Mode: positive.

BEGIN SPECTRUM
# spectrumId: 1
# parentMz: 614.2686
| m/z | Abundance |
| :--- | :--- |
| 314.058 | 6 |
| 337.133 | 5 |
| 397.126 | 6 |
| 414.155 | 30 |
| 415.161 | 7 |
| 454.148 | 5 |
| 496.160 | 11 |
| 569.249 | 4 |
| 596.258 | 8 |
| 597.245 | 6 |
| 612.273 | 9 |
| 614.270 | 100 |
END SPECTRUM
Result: Mass differences fit NH3 to 597.245, H2O to 596.258, CH3NO to 569.249. Retention time: 2.1 min.

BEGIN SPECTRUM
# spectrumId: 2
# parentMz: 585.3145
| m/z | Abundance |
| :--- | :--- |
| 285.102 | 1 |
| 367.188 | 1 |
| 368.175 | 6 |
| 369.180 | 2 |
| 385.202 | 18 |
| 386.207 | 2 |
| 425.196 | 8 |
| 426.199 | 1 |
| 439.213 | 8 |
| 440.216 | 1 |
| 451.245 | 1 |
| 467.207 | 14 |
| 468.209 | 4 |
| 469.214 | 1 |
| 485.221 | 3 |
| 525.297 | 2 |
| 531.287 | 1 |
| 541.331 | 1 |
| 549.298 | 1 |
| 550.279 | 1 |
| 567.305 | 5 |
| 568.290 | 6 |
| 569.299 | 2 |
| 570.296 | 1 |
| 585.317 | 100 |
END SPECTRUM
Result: Mass differences fit NH3 to 568.290, H2O to 567.305, C2H4O2 to 525.297. Candidate ion formulas, none certain: C32H45N2O8+ 0.48; C27H45N4O10+ 0.10. Retention time: 2.0 min.

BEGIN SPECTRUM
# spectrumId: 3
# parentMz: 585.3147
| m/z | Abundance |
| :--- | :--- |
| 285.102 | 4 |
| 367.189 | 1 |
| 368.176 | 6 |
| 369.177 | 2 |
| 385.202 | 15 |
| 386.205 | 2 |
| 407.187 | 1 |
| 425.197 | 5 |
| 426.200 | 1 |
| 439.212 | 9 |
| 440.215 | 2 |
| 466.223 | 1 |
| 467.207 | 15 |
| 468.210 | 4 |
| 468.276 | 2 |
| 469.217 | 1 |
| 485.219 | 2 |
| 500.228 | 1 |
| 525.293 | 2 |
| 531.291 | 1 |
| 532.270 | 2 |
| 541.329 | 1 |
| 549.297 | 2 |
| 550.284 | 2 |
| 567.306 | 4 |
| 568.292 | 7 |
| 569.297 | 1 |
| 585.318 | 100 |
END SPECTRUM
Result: Mass differences fit NH3 to 568.292, H2O to 567.306, 2 H2O to 549.297, C2H4O2 to 525.293. Candidate ion formulas, none certain: C32H45N2O8+ 0.54; C27H45N4O10+ 0.18. The first would be C32H44N2O8 as [M+H]+. Assuming C32H45N2O8+: peaks explained: 568.292 C32H42NO8+, 567.306 C32H43N2O7+, 550.284 C32H40NO7+, 549.297 C32H41N2O6+, 541.329 C31H45N2O6+, 532.270 C32H38NO6+, 525.293 C30H41N2O6+, 500.228 C27H34NO8+, 485.219 C27H33O8+, 468.276 C28H38NO5+, 467.207 C27H31O7+, 466.223 C27H32NO6+, 285.102 C19H13N2O+. Retention time: 2.1 min.

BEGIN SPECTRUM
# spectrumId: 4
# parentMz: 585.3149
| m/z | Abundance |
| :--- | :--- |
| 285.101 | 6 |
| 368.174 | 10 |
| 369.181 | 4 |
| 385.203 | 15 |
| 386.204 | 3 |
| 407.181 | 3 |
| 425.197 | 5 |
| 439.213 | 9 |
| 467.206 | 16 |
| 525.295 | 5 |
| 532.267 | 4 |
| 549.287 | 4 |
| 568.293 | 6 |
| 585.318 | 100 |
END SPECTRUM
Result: Mass differences fit NH3 to 568.293, C2H4O2 to 525.295. Retention time: 1.7 min.

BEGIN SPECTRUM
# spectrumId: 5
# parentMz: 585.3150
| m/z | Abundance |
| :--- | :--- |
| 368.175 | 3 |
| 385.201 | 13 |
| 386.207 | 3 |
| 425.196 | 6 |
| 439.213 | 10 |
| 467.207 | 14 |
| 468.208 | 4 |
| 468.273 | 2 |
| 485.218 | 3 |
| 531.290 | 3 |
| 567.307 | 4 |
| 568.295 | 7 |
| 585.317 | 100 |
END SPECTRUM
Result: Mass differences fit NH3 to 568.295, H2O to 567.307, 3 H2O to 531.290. Candidate ion formulas, none certain: C32H45N2O8+ 0.34. Retention time: 1.7 min.

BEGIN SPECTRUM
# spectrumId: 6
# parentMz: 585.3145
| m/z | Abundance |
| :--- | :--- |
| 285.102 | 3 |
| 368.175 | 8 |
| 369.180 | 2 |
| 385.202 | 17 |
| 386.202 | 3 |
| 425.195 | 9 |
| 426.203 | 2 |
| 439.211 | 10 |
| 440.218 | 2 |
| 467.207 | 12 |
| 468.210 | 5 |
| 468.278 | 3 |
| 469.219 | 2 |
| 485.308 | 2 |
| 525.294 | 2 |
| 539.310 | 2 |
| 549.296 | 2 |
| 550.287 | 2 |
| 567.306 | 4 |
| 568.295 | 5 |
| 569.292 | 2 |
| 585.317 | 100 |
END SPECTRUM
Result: Mass differences fit NH3 to 568.295, H2O to 567.306, 2 H2O to 549.296. Candidate ion formulas, none certain: C32H45N2O8+ 0.50. The first would be C32H44N2O8 as [M+H]+. Assuming C32H45N2O8+: main product ions: 569.292 C31H41N2O8+, 568.295 C32H42NO8+, 567.306 C32H43N2O7+, 550.287 C32H40NO7+, 549.296 C32H41N2O6+, 539.310 C31H43N2O6+, 525.294 C30H41N2O6+, 468.278 C28H38NO5+, 467.207 C27H31O7+, 285.102 C19H13N2O+. Retention time: 1.9 min.

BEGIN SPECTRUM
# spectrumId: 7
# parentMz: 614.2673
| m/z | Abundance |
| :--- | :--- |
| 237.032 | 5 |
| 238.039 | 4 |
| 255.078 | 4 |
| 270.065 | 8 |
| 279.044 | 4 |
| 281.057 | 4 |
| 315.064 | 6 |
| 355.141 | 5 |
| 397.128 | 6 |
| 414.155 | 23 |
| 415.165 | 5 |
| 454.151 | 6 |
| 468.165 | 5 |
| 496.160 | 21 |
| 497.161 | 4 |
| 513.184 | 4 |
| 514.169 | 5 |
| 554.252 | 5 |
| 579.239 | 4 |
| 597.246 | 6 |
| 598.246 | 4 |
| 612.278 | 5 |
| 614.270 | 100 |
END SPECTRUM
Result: Mass differences fit NH3 to 597.246, H2O + NH3 to 579.239, C2H4O2 to 554.252. Retention time: 2.2 min.

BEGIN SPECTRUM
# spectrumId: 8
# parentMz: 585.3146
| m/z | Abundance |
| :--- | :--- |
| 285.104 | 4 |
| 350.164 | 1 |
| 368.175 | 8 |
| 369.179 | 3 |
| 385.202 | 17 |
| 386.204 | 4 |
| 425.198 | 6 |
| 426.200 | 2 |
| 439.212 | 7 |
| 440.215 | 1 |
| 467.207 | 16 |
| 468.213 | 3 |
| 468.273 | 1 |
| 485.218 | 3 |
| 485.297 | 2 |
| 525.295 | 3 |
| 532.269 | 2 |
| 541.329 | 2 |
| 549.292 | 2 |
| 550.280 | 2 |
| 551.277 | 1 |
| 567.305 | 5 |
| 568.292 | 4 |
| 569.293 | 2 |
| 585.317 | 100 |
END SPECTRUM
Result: Mass differences fit NH3 to 568.292, H2O to 567.305, CO2 to 541.329, C2H4O2 to 525.295. Candidate ion formulas, none certain: C32H45N2O8+ 0.54; C24H49N4O10S+ 0.17; C27H45N4O10+ 0.17. Assuming C32H45N2O8+: assigned ions: 568.292 C32H42NO8+, 567.305 C32H43N2O7+, 551.277 C31H39N2O7+, 550.280 C32H40NO7+, 549.292 C32H41N2O6+, 541.329 C31H45N2O6+, 532.269 C32H38NO6+, 525.295 C30H41N2O6+, 485.218 C27H33O8+, 468.273 C28H38NO5+, 467.207 C27H31O7+, 285.104 C19H13N2O+. Retention time: 2.0 min.

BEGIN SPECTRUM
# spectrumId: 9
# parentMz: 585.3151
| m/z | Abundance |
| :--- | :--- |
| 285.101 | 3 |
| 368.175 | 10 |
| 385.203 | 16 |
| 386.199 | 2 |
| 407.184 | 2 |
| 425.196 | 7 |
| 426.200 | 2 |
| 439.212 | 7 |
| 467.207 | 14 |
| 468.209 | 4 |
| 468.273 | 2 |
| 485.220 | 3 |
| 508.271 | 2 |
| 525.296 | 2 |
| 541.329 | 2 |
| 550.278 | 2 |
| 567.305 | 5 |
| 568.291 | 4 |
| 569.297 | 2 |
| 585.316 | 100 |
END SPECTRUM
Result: Mass differences fit NH3 to 568.291, H2O to 567.305, H2O + NH3 to 550.278, CO2 to 541.329. Candidate ion formulas, none certain: C32H45N2O8+ 0.52; C27H45N4O10+ 0.14; C39H41N2O3+ 0.12. Assuming C32H45N2O8+: fragment formulas: 568.291 C32H42NO8+, 567.305 C32H43N2O7+, 550.278 C32H40NO7+, 541.329 C31H45N2O6+, 525.296 C30H41N2O6+, 508.271 C30H38NO6+, 485.220 C27H33O8+, 468.273 C28H38NO5+, 467.207 C27H31O7+, 386.199 C22H28NO5+. Retention time: 1.9 min.

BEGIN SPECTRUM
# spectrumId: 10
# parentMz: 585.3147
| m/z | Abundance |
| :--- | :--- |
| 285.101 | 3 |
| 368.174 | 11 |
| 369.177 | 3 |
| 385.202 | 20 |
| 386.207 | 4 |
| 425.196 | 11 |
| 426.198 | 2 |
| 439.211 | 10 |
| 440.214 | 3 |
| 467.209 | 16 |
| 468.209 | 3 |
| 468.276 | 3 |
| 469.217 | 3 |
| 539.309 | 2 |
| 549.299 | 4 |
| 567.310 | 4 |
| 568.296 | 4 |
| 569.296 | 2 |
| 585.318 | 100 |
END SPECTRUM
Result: Mass differences fit NH3 to 568.296, H2O to 567.310, 2 H2O to 549.299, CH2O2 to 539.309. Candidate ion formulas, none certain: C32H45N2O8+ 0.33. Retention time: 1.8 min.

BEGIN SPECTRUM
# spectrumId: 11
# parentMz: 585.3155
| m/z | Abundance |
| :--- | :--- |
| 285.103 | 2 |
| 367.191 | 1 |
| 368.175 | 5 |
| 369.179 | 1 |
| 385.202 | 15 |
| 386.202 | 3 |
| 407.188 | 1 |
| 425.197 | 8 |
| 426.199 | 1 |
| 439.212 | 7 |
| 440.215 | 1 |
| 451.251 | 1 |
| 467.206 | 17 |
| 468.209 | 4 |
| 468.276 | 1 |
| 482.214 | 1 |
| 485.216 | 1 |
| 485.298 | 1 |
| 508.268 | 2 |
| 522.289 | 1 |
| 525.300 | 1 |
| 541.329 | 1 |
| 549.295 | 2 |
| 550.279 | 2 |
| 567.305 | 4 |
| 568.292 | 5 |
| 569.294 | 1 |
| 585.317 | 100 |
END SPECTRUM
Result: Mass differences fit NH3 to 568.292, H2O to 567.305, 2 H2O to 549.295. Candidate ion formulas, none certain: C32H45N2O8+ 0.56; C27H45N4O10+ 0.09. Assuming C32H45N2O8+: peaks explained: 568.292 C32H42NO8+, 567.305 C32H43N2O7+, 550.279 C32H40NO7+, 549.295 C32H41N2O6+, 541.329 C31H45N2O6+, 525.300 C30H41N2O6+, 522.289 C31H40NO6+, 508.268 C30H38NO6+, 485.298 C28H41N2O5+, 485.216 C27H33O8+, 482.214 C27H32NO7+, 468.276 C28H38NO5+, 467.206 C27H31O7+, 451.251 C28H35O5+, 407.188 C25H27O5+, 285.103 C19H13N2O+. Retention time: 2.1 min.

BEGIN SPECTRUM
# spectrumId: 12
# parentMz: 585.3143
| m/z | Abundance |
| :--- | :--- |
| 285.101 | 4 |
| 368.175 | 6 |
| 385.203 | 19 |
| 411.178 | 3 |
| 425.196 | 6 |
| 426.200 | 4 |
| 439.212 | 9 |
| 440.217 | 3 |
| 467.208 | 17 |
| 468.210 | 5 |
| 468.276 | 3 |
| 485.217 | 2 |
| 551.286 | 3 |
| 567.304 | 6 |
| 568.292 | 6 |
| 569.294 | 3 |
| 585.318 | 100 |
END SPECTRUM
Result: Mass differences fit NH3 to 568.292, H2O to 567.304. Candidate ion formulas, none certain: C32H45N2O8+ 0.32. Retention time: 1.8 min.

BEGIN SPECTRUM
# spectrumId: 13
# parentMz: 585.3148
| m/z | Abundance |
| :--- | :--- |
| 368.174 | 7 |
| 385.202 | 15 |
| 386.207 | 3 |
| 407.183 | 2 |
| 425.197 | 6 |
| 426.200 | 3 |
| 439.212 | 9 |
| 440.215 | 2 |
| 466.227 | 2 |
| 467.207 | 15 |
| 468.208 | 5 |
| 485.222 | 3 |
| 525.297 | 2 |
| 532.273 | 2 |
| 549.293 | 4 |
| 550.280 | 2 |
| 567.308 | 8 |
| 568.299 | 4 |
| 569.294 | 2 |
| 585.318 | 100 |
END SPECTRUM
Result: Mass differences fit H2O to 567.308, H2O + NH3 to 550.280, C2H4O2 to 525.297. Candidate ion formulas, none certain: C32H45N2O8+ 0.33. Retention time: 1.9 min.

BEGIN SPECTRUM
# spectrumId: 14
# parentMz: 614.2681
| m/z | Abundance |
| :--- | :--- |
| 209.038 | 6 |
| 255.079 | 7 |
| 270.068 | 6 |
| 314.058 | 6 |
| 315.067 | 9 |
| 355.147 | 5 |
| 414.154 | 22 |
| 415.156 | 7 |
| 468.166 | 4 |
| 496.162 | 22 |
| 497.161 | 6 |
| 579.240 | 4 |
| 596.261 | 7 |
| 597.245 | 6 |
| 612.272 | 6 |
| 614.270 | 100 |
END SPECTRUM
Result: Mass differences fit NH3 to 597.245, H2O to 596.261, H2O + NH3 to 579.240. Candidate ion formulas, none certain: C29H45NO11P+ 0.51; C31H40N3O10+ 0.32. Assuming C29H45NO11P+: assigned ions: 597.245 C29H42O11P+, 596.261 C29H43NO10P+, 579.240 C29H40O10P+, 497.161 C23H30O10P+, 468.166 C18H31NO11P+, 414.154 C15H29NO10P+. Retention time: 2.1 min.

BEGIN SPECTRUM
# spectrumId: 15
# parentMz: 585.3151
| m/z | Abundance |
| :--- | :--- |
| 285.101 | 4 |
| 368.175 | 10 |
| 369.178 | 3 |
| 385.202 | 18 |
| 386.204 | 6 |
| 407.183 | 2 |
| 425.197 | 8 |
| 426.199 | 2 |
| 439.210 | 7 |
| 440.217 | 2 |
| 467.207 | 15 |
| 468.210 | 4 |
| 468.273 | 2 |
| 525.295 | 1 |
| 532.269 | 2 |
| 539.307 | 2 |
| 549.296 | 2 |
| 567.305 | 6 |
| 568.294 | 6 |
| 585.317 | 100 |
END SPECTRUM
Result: Mass differences fit NH3 to 568.294, H2O to 567.305, 2 H2O to 549.296. Candidate ion formulas, none certain: C32H45N2O8+ 0.61. The first would be C32H44N2O8 as [M+H]+. Assuming C32H45N2O8+: assigned ions: 568.294 C32H42NO8+, 567.305 C32H43N2O7+, 549.296 C32H41N2O6+, 532.269 C32H38NO6+, 525.295 C30H41N2O6+, 468.273 C28H38NO5+, 467.207 C27H31O7+, 285.101 C19H13N2O+. Retention time: 2.0 min.

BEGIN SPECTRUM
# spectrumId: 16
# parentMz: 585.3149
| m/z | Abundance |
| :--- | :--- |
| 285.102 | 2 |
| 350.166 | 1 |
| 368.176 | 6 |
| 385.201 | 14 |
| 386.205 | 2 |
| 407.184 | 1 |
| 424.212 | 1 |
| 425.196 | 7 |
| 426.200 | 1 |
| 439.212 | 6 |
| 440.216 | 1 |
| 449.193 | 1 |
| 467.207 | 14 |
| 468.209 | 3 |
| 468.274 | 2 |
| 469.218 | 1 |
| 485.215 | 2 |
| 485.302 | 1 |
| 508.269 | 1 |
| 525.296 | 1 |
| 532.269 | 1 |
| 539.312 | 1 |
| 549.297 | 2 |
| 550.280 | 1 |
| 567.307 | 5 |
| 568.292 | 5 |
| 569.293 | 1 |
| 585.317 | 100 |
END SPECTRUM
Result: Mass differences fit NH3 to 568.292, H2O to 567.307, 2 H2O to 549.297. Candidate ion formulas, none certain: C32H45N2O8+ 0.57; C27H45N4O10+ 0.15; C39H41N2O3+ 0.14. The first would be C32H44N2O8 as [M+H]+. Assuming C32H45N2O8+: assigned ions: 568.292 C32H42NO8+, 567.307 C32H43N2O7+, 550.280 C32H40NO7+, 549.297 C32H41N2O6+, 539.312 C31H43N2O6+, 532.269 C32H38NO6+, 525.296 C30H41N2O6+, 508.269 C30H38NO6+, 485.302 C28H41N2O5+, 485.215 C27H33O8+, 469.218 C29H29N2O4+, 468.274 C28H38NO5+, 467.207 C27H31O7+, 449.193 C22H29N2O8+, 424.212 C25H30NO5+, 285.102 C19H13N2O+. Retention time: 2.1 min.

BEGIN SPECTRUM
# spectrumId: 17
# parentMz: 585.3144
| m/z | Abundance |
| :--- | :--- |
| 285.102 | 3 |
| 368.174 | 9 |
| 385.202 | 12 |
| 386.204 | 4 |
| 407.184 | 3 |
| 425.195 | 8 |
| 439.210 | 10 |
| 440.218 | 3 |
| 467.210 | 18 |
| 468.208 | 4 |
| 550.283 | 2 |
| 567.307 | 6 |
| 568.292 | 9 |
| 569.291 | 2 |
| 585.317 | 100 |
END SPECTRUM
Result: Mass differences fit NH3 to 568.292, H2O to 567.307, H2O + NH3 to 550.283. Candidate ion formulas, none certain: C32H45N2O8+ 0.34. Retention time: 1.8 min.

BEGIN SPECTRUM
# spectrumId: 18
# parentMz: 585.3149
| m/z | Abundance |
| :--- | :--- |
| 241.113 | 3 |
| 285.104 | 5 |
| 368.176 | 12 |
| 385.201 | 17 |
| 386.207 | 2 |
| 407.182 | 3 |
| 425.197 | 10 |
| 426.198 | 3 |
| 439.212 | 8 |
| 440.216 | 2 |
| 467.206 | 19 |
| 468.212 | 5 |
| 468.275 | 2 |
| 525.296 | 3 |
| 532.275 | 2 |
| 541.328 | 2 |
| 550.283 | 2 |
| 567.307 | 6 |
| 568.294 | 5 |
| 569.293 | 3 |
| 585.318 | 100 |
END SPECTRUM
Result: Mass differences fit NH3 to 568.294, H2O to 567.307, H2O + NH3 to 550.283, C2H4O2 to 525.296. Candidate ion formulas, none certain: C32H45N2O8+ 0.31. Retention time: 1.8 min.

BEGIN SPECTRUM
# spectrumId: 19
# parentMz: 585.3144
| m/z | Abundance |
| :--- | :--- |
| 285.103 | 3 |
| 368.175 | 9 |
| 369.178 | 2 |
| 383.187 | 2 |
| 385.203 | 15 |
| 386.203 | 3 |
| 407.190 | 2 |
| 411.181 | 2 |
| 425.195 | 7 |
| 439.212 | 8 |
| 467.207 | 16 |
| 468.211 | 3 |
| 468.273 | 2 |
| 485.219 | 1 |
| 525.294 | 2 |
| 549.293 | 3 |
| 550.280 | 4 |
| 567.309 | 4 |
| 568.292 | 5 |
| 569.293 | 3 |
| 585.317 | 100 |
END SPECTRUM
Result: Mass differences fit NH3 to 568.292, H2O to 567.309, H2O + NH3 to 550.280, 2 H2O to 549.293. Retention time: 2.0 min.

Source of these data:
Organism or sample type: Streptomyces
Mass spectrometer: Bruker maXis ESI Quadrupole TOF
Study design: Extracts of many Streptomyces strains, mostly insect-associated, were profiled by untargeted LC-MS metabolomics to compare chemical diversity. Each run is a different strain grown on agar, so the design is a strain survey without defined replicate groups.
Preparation in this study: Strains grown on YPM agar up to 14 days; agar cores extracted with MeOH, SPE (Evolute ABN), C18 UPLC with water/MeOH 0.1% formic acid gradient, Bruker maXis Q-TOF positive ESI, m/z 150-1550.
Sample: extract: methanol, solid phase extraction; material: agar culture extract; medium: YPM agar
